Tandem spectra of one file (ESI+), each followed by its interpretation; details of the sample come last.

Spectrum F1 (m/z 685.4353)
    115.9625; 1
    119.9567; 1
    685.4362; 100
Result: Tentatively Tris(2,4-di-tert-butylphenyl)phosphate, CC(C)(C)c1ccc(OP(=O)(Oc2ccc(C(C)(C)C)cc2C(C)(C)C)Oc2ccc(C(C)(C)C)cc2C(C)(C)C)c(C(C)(C)C)c1 (C42H63O4P, [M+Na]+). This scan alone may not settle the call. (p = 0.63). tR 11.5 min.
Chance of each structure for C42H63O4P [M+Na]+: Tris(2,4-di-tert-butylphenyl)phosphate, CC(C)(C)c1ccc(OP(=O)(Oc2ccc(C(C)(C)C)cc2C(C)(C)C)Oc2ccc(C(C)(C)C)cc2C(C)(C)C)c(C(C)(C)C)c1, p=0.63; none of these, p=0.37

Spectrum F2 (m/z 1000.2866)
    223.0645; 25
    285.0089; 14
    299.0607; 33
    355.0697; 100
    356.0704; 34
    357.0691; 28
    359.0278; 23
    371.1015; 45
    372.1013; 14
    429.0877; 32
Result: Reads as siloxane background ion. (p = 0.95). tR 11.7 min.

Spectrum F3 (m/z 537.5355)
    281.2955; 17 "C18H37N2+"
    282.2799; 100 "C18H36NO+"
    283.2831; 21
    299.3060; 21 "C18H39N2O+"
    300.3084; 4
    537.5337; 2 "C34H69N2O2+ (precursor)"
Result: Tentatively N-[2-(hexadecanoylamino)ethyl]hexadecanamide, CCCCCCCCCCCCCCCC(=O)NCCNC(=O)CCCCCCCCCCCCCCC or a related isomer (C34H68N2O2, [M+H]+). Likely class: Fatty Acyls. (p = 0.68). tR 11.7 min.
Chance of each structure for C34H68N2O2 [M+H]+: N-[2-(hexadecanoylamino)ethyl]hexadecanamide, CCCCCCCCCCCCCCCC(=O)NCCNC(=O)CCCCCCCCCCCCCCC, p=0.68; none of these, p=0.32

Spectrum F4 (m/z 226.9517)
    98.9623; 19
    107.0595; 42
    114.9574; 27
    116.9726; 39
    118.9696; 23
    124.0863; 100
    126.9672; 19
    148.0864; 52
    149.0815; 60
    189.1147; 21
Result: Reads as inorganic or metal-containing ion. This scan alone may not settle the call. (p = 0.78). tR 12.2 min.

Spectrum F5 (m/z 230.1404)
    107.0610; 31 "C6H7N2+"
    116.9497; 7
    118.9672; 14
    124.0869; 77 "C6H10N3+"
    148.0870; 40 "C8H10N3+ (loss of C4H6N2)"
    149.0827; 29 "C7H9N4+ (loss of C5H7N)"
    150.9576; 6
    172.0862; 6 "C10H10N3+ (loss of C2H6N2)"
    189.1128; 9 "C10H13N4+ (loss of C2H3N)"
    230.1406; 100 "C12H16N5+ (precursor)"
Result: Best ion formula, uncertain: C12H16N5+. This scan alone may not settle the call. (p = 0.81). tR 12.2 min.

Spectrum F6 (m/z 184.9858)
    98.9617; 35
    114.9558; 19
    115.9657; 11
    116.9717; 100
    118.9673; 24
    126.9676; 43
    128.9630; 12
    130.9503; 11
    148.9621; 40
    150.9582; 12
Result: Reads as inorganic or metal-containing ion. (p = 0.80). tR 12.3 min.

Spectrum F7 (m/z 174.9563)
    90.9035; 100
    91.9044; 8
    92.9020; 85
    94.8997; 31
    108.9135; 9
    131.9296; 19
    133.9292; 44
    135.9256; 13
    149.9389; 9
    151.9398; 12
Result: Reads as inorganic or metal-containing ion. (p = 0.80). tR 12.3 min.

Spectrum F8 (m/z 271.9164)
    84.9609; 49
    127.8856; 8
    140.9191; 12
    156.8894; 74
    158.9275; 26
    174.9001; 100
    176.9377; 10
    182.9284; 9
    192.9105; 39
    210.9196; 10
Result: Reads as inorganic or metal-containing ion. (p = 0.80). tR 12.4 min.

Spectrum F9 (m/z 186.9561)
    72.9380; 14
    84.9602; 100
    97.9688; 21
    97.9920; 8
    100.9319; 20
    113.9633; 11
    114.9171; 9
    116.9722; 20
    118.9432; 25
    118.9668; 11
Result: Reads as inorganic or metal-containing ion. (p = 0.80). tR 12.5 min.

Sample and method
Source: Acinonyx jubatus
Instrument: maXis
Preparation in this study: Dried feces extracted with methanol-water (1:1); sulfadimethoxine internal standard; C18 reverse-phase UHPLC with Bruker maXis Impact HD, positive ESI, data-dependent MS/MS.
Material: feces
Method: C18 positive ESI maXis
Health: healthy
Treatment: original diet (Special Beef)
Study: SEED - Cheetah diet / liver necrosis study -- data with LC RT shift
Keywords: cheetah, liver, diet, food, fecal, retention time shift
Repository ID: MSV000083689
